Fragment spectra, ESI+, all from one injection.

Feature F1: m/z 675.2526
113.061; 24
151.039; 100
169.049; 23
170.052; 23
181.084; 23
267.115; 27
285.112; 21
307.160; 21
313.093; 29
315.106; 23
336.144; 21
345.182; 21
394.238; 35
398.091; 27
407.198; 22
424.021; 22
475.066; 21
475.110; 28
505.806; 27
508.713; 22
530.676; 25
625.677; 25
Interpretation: Ion formula probably C34H41O14+. The selected precursor is its M+2 isotope peak. Estimated probability 0.72. RT 3.5 min.

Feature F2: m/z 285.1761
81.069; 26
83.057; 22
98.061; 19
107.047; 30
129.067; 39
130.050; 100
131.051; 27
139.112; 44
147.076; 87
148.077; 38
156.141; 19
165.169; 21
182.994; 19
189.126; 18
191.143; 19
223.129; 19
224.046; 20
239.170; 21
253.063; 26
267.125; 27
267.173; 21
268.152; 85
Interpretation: Precursor loses NH3 to 268.152, CH2O2 to 239.170. RT 3.6 min.

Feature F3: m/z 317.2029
84.045; 21 "C4H6NO+"
90.059; 19
101.069; 18 "C4H9N2O+"
107.049; 21 "C7H7O+"
129.076; 42
129.972; 17
130.049; 100 "C5H8NO3+"
135.115; 20 "C5H15N2O2+"
147.046; 23 "C9H7O2+"
147.077; 52 "C5H11N2O3+"
149.057; 21 "C4H9N2O4+"
166.092; 18
170.151; 17
238.130; 18
240.163; 21
263.079; 21
265.176; 22 "C11H25N2O5+ (loss of C4H4)"
282.169; 47 "C15H24NO4+ (loss of H2O + NH3)"
287.059; 18
299.194; 45 "C15H27N2O4+ (loss of H2O)"
300.158; 18
300.180; 25 "C15H26NO5+ (loss of NH3)"
Interpretation: Likely formula C15H28N2O5 ([M+H]+, ion C15H29N2O5+). Likely class: Carboxylic acids and derivatives. This scan alone may not settle the call. Estimated probability 0.81. RT 3.7 min.

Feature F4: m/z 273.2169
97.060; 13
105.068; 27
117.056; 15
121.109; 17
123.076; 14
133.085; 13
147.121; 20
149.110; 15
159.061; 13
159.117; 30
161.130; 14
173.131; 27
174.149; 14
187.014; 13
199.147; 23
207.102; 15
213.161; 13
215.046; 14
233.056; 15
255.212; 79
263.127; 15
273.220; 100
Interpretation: Unknown. RT 3.8 min.

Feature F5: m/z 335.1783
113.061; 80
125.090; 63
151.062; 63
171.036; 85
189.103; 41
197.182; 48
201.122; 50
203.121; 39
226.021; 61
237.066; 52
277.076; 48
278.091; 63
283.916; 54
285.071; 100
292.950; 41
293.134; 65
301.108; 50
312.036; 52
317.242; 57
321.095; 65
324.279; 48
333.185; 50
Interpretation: Ion formula probably C17H28NaO5+. This ion alone may not settle the call. Much of the strong signal is not assigned to this ion. RT 3.9 min.

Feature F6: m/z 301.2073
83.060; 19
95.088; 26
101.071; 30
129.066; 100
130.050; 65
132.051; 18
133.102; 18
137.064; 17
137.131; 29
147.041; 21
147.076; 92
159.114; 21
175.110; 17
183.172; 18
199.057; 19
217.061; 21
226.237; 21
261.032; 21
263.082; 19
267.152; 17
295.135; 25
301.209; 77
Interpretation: Small ions: 101.071 C4H9N2O+. RT 4.1 min.

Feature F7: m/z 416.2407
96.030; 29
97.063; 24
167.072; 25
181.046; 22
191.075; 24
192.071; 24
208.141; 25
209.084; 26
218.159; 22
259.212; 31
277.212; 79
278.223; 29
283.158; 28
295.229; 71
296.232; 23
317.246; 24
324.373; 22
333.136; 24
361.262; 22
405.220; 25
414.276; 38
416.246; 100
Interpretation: Ion formula probably C21H38NO5S+. This scan alone may not settle the call. RT 4.2 min.

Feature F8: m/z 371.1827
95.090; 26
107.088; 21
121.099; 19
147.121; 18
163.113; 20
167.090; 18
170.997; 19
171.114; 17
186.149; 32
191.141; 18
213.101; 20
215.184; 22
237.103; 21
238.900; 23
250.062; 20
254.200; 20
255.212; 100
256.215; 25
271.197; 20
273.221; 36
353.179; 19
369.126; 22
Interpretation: Ion formula probably C20H28NaO5+. Much of the strong signal is not assigned to this ion. RT 4.2 min.

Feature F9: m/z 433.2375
97.100; 20 "C7H13+"
107.083; 9
171.100; 20 "C9H15O3+"
189.110; 20
211.073; 8 "C14H11O2+"
227.128; 100 "C12H19O4+"
227.171; 12
235.297; 12
245.140; 38 "C12H21O5+"
246.145; 15
255.211; 18 "C19H27+"
256.190; 9
256.213; 10
273.230; 9
322.128; 10
323.201; 9
397.221; 16 "C21H33O7+ (loss of 2 H2O)"
398.234; 19
400.077; 10
415.231; 71 "C21H35O8+ (loss of H2O)"
416.234; 21
431.243; 10
Interpretation: Ion formula probably C21H37O9+. RT 4.4 min.

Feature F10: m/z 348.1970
105.036; 3
113.060; 100 "C6H9O2+"
113.086; 5
113.138; 2
114.065; 10
155.106; 2
194.073; 3
240.232; 56
240.272; 3
240.991; 2
241.236; 42
242.206; 2
242.238; 23
243.242; 13
243.282; 2
245.149; 3
267.124; 4
275.084; 3
324.994; 2
331.175; 7 "C16H27O7+ (loss of NH3)"
346.303; 6
348.202; 9 "C16H30NO7+ precursor"
Interpretation: Ion formula probably C16H30NO7+. This scan alone may not settle the call. Estimated probability 0.76. RT 4.6 min.

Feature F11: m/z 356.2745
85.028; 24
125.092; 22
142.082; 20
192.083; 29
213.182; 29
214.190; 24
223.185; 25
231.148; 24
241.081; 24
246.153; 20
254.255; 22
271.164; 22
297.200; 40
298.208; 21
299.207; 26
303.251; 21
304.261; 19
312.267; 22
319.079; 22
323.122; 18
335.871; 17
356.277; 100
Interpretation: Ion formula probably C20H38NO4+. This scan alone may not settle the call. Much of the strong signal is not assigned to this ion. RT 4.9 min.

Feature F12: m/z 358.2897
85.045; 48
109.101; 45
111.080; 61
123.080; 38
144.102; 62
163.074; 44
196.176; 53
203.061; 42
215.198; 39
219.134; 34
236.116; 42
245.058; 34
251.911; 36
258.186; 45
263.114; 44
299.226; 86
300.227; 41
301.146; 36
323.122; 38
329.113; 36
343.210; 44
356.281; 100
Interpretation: Ion formula probably C20H38NO4+. The selected precursor is its M+2 isotope peak. RT 5.1 min.

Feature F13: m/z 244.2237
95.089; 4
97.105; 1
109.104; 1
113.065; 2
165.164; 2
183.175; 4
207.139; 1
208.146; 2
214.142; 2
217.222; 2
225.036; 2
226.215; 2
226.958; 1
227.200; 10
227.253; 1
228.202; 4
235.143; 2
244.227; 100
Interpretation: The ion is C14H30NO2+. This scan alone may not settle the call. RT 5.3 min.

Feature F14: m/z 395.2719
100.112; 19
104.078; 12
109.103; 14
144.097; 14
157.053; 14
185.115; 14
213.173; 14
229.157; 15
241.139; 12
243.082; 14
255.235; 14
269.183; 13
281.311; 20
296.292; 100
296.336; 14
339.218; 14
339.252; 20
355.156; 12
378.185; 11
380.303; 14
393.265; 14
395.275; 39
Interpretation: Small ions: 109.103 C8H13+, 100.112 C6H14N+. Formula candidates: C22H39N2O2S+ (59% of fragment height). RT 5.8 min.

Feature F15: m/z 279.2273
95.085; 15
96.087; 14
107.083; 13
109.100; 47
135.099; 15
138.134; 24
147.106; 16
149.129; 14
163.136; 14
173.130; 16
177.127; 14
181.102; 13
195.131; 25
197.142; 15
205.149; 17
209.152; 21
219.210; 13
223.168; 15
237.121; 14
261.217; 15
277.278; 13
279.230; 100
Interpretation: Precursor loses H2O to 261.217. RT 5.9 min.

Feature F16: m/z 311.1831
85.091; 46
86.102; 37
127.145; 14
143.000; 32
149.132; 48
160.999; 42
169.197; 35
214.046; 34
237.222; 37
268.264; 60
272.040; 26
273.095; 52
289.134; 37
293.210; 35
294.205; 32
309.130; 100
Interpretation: Precursor loses C6H10O5 to 149.132. Small ions: 169.197 C12H25+. RT 5.9 min.

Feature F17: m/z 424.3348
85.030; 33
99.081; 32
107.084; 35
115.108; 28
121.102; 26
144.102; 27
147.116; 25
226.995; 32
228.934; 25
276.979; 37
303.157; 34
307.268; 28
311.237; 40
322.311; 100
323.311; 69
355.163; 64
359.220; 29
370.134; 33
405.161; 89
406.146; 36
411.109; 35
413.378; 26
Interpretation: Small ions: 121.102 C9H13+, 85.030 C4H5O2+. RT 6.0 min.

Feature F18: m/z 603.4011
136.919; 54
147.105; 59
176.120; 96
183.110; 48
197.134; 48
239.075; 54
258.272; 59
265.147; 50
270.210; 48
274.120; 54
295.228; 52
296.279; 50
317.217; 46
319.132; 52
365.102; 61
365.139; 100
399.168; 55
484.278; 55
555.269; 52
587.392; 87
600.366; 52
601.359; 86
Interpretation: Ion formula probably C30H60NaO10+. This ion alone may not settle the call. RT 6.0 min.

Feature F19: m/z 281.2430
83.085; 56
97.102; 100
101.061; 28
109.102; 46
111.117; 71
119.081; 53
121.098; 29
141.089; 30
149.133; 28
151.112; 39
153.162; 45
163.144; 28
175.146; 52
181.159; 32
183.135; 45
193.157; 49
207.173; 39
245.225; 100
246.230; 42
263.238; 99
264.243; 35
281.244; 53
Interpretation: Small ions: 153.162 C11H21+. RT 6.1 min.

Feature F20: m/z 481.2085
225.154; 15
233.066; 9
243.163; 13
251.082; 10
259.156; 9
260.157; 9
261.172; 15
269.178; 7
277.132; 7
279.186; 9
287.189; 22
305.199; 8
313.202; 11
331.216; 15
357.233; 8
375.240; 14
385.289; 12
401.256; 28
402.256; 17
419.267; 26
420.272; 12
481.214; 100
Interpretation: Precursor loses SO3 to 401.256. RT 6.2 min.

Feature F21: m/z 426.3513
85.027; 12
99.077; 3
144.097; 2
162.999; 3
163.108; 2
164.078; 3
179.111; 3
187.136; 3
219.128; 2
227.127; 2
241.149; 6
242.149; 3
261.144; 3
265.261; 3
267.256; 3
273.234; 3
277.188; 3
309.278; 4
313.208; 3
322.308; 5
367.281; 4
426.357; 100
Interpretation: Precursor loses C3H9N to 367.281. RT 6.2 min.

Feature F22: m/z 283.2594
85.098; 18
97.065; 30 "C6H9O+"
97.101; 15 "C7H13+"
109.100; 17 "C8H13+"
125.098; 20 "C8H13O+"
129.090; 19 "C7H13O2+"
135.115; 16 "C10H15+"
139.111; 21 "C9H15O+"
143.106; 18 "C8H15O2+"
149.131; 18 "C11H17+"
153.127; 27 "C10H17O+"
157.122; 31 "C9H17O2+"
163.149; 28
167.142; 30 "C11H19O+"
171.134; 22
177.165; 20
181.161; 28 "C12H21O+"
213.184; 19 "C13H25O2+ (loss of C5H10)"
247.241; 64 "C18H31+ (loss of 2 H2O)"
265.254; 100 "C18H33O+ (loss of H2O)"
266.254; 37
283.263; 32 "C18H35O2+ precursor"
Interpretation: The ion is C18H35O2+. This scan alone may not settle the call. Estimated probability 0.98. RT 6.4 min.

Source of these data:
Organism or sample type: Homo sapiens
Instrument: maXis
Sample: method: reverse phase C18, positive ESI, Maxis Impact II; clinical group: healthy; material: skin swab, armpit; time: Week 4
Study: Lululemon clothes study
Tags: clothes, beauty
MassIVE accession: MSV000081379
